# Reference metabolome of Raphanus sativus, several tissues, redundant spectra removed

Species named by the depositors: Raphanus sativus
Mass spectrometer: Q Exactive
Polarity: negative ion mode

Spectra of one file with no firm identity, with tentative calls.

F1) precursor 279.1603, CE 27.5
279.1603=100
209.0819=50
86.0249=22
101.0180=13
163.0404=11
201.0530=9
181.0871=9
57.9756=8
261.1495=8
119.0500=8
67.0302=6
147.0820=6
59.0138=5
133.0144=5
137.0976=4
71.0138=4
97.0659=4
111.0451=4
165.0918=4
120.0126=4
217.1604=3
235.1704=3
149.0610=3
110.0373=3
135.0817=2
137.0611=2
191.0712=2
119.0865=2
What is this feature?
Likely formula C16H24O4 ([M-H]-, ion C16H23O4-). Estimated probability 0.82.
Fragment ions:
  279.1603 = C16H23O4- (precursor)
  261.1495 = C16H21O3- (H2O lost)
  235.1704 = C15H23O2- (CO2 lost)
  217.1604 = C15H21O- (CH2O3 lost)
  209.0819 = C11H13O4- (C5H10 lost)
  191.0712 = C11H11O3- (C5H12O lost)
  181.0871 = C10H13O3- (C6H10O lost)
  165.0918 = C10H13O2-
  163.0404 = C9H7O3-
  149.0610 = C9H9O2-
  147.0820 = C10H11O-
  137.0976 = C9H13O-
  137.0611 = C8H9O2-
  135.0817 = C9H11O-
  119.0865 = C9H11-
  119.0500 = C8H7O-
  111.0451 = C6H7O2-
  97.0659 = C6H9O-
  71.0138 = C3H3O2-
  59.0138 = C2H3O2-

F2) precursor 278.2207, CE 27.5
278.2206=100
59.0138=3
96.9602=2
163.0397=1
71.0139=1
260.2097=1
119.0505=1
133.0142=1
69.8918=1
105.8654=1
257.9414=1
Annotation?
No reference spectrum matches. No formula scored well. Mass differences fit H2O to 260.2097. Low-mass fragments fit 71.0139 C3H3O2-, 59.0138 C2H3O2-.

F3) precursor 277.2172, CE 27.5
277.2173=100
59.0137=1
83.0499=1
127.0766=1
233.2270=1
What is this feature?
A weak lead: FA 18:3, C18H30O2, [M-H]-. Estimated probability 0.53.
Fragment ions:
  277.2173 = C18H29O2- (precursor)
  127.0766 = C7H11O2-
  83.0499 = C5H7O-
  59.0137 = C2H3O2-
